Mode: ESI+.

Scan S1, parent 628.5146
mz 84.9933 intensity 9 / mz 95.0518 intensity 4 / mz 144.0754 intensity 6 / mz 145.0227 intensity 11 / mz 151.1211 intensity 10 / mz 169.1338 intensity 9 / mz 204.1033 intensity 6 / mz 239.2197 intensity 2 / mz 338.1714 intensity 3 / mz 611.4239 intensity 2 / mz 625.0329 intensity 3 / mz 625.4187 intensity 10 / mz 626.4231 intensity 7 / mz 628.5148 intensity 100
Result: Low-mass fragments fit 169.1338 C9H17N2O+. Retention time: 8.1 min.

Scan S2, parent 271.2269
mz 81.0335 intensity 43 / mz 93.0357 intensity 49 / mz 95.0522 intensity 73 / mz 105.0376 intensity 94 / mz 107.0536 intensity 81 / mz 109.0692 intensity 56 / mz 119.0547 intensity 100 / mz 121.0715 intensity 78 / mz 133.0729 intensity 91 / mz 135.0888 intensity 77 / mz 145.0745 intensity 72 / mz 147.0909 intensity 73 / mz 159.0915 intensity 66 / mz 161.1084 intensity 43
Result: Unassigned. Retention time: 8.3 min.

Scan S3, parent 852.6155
mz 113.1016 intensity 6 / mz 127.1178 intensity 5 / mz 141.1388 intensity 6 / mz 184.0507 intensity 60 / mz 185.0523 intensity 5 / mz 425.2958 intensity 5 / mz 428.3073 intensity 10 / mz 667.6039 intensity 100 <C45H79O3+> / mz 668.6077 intensity 62 <C45H80O3+•> / mz 669.6063 intensity 12 / mz 848.5935 intensity 6 / mz 849.5973 intensity 21 / mz 850.5950 intensity 8 / mz 850.6758 intensity 6
Result: Ion formula probably C48H87NO9P+. (p = 0.52). Retention time: 8.3 min.

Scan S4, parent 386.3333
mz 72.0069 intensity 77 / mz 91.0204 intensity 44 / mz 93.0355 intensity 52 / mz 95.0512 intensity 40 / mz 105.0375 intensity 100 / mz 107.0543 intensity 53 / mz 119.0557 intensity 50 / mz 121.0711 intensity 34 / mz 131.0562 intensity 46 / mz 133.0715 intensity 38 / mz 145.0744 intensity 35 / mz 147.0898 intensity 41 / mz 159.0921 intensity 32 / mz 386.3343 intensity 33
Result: No confident match or formula. Retention time: 8.3 min.

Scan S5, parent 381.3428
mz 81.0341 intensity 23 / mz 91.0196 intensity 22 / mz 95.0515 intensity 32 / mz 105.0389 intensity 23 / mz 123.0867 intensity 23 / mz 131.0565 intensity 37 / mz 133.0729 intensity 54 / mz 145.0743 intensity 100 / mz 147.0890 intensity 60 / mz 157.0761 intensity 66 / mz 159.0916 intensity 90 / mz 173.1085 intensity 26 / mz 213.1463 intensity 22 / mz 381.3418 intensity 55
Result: Low-mass fragments fit 157.0761 C10H9N2+. Retention time: 8.4 min.

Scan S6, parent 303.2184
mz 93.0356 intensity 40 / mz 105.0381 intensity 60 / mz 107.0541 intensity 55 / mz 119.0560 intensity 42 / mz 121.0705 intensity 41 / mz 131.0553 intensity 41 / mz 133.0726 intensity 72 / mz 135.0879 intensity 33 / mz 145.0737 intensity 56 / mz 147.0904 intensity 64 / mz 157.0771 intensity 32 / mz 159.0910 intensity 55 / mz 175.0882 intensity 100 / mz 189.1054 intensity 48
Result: Unassigned. Retention time: 8.4 min.

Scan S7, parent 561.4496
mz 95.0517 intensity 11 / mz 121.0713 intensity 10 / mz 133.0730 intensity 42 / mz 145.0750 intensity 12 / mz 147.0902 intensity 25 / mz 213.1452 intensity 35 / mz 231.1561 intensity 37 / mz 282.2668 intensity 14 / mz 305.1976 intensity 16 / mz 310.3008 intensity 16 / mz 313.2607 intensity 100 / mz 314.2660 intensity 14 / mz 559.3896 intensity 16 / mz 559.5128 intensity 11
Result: Unknown. Retention time: 8.5 min.

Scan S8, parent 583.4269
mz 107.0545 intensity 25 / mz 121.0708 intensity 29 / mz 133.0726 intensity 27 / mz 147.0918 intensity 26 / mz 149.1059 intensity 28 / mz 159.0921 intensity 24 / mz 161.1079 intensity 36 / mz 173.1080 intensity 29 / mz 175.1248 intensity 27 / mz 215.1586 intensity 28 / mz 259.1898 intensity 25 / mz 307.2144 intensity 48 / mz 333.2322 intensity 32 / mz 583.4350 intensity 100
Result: Low-mass fragments fit 161.1079 C10H13N2+, 147.0918 C9H11N2+. Retention time: 8.5 min.

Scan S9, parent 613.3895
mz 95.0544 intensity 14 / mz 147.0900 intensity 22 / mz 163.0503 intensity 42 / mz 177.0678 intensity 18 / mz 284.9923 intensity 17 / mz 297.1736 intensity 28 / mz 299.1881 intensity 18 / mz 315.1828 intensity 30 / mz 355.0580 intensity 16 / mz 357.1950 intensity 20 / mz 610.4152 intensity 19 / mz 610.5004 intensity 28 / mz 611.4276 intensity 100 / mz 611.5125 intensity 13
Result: Unknown. Retention time: 8.6 min.

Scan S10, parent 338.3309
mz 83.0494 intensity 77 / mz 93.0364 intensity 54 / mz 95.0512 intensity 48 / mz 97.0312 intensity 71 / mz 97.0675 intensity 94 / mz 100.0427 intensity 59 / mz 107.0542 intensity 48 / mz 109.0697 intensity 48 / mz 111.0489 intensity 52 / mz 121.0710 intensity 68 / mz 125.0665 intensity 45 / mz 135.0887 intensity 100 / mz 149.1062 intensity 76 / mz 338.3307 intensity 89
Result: Low-mass fragments fit 83.0494 C5H7O+. Retention time: 8.7 min.

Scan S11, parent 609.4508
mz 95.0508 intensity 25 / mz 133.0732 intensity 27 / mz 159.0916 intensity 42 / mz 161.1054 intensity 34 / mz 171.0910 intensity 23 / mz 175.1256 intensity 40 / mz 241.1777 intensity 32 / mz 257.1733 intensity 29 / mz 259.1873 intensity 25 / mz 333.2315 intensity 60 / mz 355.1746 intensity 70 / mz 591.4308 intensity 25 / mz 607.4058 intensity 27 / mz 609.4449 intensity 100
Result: No annotation. Retention time: 8.7 min.

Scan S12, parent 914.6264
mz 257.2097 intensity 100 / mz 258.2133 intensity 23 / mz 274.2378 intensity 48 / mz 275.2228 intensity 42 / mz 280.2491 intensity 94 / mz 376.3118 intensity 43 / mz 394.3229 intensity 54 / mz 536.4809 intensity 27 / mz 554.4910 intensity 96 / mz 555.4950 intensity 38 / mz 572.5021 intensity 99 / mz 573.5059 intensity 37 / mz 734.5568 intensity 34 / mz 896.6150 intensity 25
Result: Neutral losses: H2O to 896.6150. Retention time: 8.7 min.

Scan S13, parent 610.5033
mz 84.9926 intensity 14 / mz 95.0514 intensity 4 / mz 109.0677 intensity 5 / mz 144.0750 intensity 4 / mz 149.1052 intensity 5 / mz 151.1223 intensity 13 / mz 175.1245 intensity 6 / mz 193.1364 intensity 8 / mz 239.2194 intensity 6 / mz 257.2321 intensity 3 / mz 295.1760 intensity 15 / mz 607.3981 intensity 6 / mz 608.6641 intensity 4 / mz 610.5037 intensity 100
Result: No annotation. Retention time: 8.8 min.

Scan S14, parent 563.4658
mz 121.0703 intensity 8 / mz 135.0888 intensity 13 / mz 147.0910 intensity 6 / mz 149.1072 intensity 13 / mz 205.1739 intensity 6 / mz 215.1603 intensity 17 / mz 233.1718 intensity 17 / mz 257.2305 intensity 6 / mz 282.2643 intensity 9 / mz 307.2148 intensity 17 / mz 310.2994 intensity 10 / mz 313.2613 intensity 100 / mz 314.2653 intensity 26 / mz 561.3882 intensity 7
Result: Low-mass fragments fit 149.1072 C9H13N2+. Retention time: 8.8 min.

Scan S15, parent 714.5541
mz 233.2078 intensity 3 / mz 245.2077 intensity 4 / mz 250.2367 intensity 7 / mz 262.2372 intensity 100 <C14H32NO3+> / mz 263.2405 intensity 18 / mz 272.2423 intensity 6 / mz 280.2484 intensity 13 / mz 504.4740 intensity 4 / mz 516.4738 intensity 16 / mz 517.4752 intensity 6 / mz 518.4874 intensity 7 / mz 534.4836 intensity 12 / mz 535.4893 intensity 6 <C38H63O+> / mz 696.5441 intensity 5
Result: A weak lead: HexCer 34:2;O3, C40H75NO9, [M+H]+. (p = 0.51). Retention time: 9.0 min.

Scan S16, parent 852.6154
mz 71.0469 intensity 5 / mz 85.0652 intensity 8 <C5H9O+> / mz 113.1012 intensity 6 / mz 184.0501 intensity 55 / mz 253.2749 intensity 4 / mz 428.3111 intensity 7 / mz 667.6035 intensity 100 <C45H79O3+> / mz 668.6075 intensity 59 / mz 669.6129 intensity 12 / mz 685.4688 intensity 4 / mz 687.4843 intensity 23 / mz 688.4951 intensity 7 / mz 850.6799 intensity 5 / mz 850.7401 intensity 4
Result: Ion formula probably C48H87NO9P+. (p = 0.52). Retention time: 9.2 min.

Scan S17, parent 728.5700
mz 259.2262 intensity 17 <C15H31O3+> / mz 272.2431 intensity 17 / mz 276.2538 intensity 100 <C15H34NO3+> / mz 277.2568 intensity 21 / mz 294.2654 intensity 11 / mz 313.2605 intensity 22 / mz 314.2639 intensity 7 / mz 368.3063 intensity 15 <C26H40O+•> / mz 530.4908 intensity 25 / mz 531.4938 intensity 11 / mz 532.5031 intensity 6 / mz 548.5007 intensity 15 / mz 549.5035 intensity 7 / mz 710.5579 intensity 9 <C41H76NO8+>
Result: Ion formula probably C41H78NO9+. This scan alone may not settle the call. (p = 0.66). Retention time: 9.2 min.

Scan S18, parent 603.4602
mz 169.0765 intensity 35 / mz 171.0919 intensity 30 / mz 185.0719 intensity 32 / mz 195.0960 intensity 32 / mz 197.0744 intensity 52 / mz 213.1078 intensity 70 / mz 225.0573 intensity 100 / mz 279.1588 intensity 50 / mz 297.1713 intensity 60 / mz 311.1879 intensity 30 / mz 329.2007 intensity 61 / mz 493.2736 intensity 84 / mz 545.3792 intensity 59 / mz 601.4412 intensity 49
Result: Low-mass fragments fit 171.0919 C11H11N2+, 169.0765 C11H9N2+. Retention time: 9.3 min.

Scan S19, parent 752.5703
mz 81.0335 intensity 18 <C5H5O+> / mz 179.1564 intensity 25 / mz 257.2102 intensity 76 <C15H29O3+> / mz 258.2142 intensity 19 / mz 274.2377 intensity 50 <C15H32NO3+> / mz 275.2223 intensity 38 <C15H31O4+> / mz 280.2490 intensity 100 / mz 281.2520 intensity 20 / mz 376.3115 intensity 30 <C28H40+•> / mz 394.3224 intensity 24 <C28H42O+•> / mz 536.4801 intensity 19 / mz 554.4915 intensity 71 <C37H64NO2+> / mz 555.4939 intensity 34 / mz 572.5023 intensity 41 <C37H66NO3+>
Result: Ion formula probably C43H78NO9+. This ion alone may not settle the call. (p = 0.61). Retention time: 9.3 min.

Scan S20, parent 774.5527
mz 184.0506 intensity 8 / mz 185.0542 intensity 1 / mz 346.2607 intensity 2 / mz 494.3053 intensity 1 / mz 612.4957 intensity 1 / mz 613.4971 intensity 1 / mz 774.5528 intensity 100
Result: Ion formula probably C43H77NNaO9+. This scan alone may not settle the call. Retention time: 9.3 min.

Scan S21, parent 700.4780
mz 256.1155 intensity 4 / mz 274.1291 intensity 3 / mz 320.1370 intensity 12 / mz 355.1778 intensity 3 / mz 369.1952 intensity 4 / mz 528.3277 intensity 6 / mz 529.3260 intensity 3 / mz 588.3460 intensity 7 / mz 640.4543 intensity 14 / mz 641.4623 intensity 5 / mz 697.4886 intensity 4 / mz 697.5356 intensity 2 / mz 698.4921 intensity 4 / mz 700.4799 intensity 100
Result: Ion formula probably C41H66NO8+. This scan alone may not settle the call. Retention time: 9.5 min.

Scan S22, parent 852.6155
mz 85.0657 intensity 12 <C5H9O+> / mz 113.1033 intensity 7 / mz 184.0506 intensity 41 / mz 428.3116 intensity 12 / mz 546.1823 intensity 43 / mz 547.1877 intensity 8 / mz 578.2070 intensity 6 / mz 667.6028 intensity 100 <C45H79O3+> / mz 668.6096 intensity 57 <C41H83NO3P+> / mz 669.6077 intensity 12 / mz 687.4847 intensity 13 / mz 850.5563 intensity 6 / mz 850.6718 intensity 6 / mz 850.7172 intensity 8
Result: Ion formula probably C48H87NO9P+. (p = 0.52). Retention time: 9.6 min.

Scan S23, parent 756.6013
mz 259.2257 intensity 17 / mz 276.2538 intensity 100 <C15H34NO3+> / mz 277.2573 intensity 21 / mz 279.0724 intensity 5 / mz 294.2652 intensity 11 / mz 300.2768 intensity 18 / mz 396.3414 intensity 14 / mz 397.3402 intensity 5 / mz 558.5210 intensity 29 / mz 559.5259 intensity 14 / mz 560.5333 intensity 7 / mz 576.5328 intensity 16 / mz 577.5348 intensity 8 / mz 738.5928 intensity 11
Result: Ion formula probably C43H82NO9+. This scan alone may not settle the call. (p = 0.73). Retention time: 9.9 min.

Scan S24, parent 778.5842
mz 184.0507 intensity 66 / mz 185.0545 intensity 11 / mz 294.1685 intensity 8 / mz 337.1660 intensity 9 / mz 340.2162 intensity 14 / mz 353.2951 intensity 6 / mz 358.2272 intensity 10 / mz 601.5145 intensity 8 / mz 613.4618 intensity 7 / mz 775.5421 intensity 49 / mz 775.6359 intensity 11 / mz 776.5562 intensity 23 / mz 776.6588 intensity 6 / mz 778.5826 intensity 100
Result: Ion formula probably C43H81NNaO9+. This ion alone may not settle the call. Retention time: 9.9 min.

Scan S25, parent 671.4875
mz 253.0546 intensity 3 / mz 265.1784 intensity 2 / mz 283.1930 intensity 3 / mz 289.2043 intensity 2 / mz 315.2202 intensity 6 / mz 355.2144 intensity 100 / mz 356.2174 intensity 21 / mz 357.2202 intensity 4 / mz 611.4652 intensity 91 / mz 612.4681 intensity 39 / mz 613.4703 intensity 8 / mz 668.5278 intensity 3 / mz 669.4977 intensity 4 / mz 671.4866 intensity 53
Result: Ion formula probably C39H68NaO7+. Retention time: 10.0 min.

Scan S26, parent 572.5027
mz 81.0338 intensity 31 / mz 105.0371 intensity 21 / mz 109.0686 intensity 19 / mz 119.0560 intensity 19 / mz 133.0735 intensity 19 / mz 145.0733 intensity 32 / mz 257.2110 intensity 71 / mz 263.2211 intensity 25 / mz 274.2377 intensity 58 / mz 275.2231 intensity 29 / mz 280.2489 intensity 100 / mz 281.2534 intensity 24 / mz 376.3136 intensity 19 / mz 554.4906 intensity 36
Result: Neutral losses: H2O to 554.4906. Low-mass fragments fit 81.0338 C5H5O+. Retention time: 10.0 min.

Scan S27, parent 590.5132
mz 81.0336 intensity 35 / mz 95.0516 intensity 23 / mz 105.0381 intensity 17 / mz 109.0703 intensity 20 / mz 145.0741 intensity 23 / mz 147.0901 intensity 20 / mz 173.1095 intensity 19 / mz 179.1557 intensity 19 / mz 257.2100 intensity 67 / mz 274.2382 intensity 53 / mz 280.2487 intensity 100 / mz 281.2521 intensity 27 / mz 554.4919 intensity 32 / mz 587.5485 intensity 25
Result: Neutral losses: 2 H2O to 554.4919. Low-mass fragments fit 81.0336 C5H5O+. Retention time: 10.1 min.

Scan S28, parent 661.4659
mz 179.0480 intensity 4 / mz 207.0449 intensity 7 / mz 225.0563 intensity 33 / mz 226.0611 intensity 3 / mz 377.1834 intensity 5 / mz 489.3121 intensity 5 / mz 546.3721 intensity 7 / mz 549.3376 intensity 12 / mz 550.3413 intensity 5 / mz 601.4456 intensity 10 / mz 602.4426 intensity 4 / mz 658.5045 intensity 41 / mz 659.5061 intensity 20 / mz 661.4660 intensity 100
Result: Ion formula probably C37H66NaO8+. This scan alone may not settle the call. Retention time: 10.3 min.

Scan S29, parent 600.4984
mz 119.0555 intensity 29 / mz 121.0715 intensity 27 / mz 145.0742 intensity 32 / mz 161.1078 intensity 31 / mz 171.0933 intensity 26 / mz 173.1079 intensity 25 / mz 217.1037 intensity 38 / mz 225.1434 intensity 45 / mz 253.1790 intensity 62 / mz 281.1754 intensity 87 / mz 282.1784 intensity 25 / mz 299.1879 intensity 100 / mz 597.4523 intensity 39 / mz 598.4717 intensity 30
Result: Low-mass fragments fit 173.1079 C11H13N2+, 161.1078 C10H13N2+. Retention time: 10.3 min.

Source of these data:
Species: Sarcophyton trocheliophorum
Acquired on: maXis
Sample metadata: method: C18 reverse phase, ESI positive, maXis; latitude and longitude as deposited: 7.70 N, 134.56 E; extract: dichloromethane-methanol (1:1); material: soft coral crude extract
Data set: Sarcophyton coral samples from Palau
MassIVE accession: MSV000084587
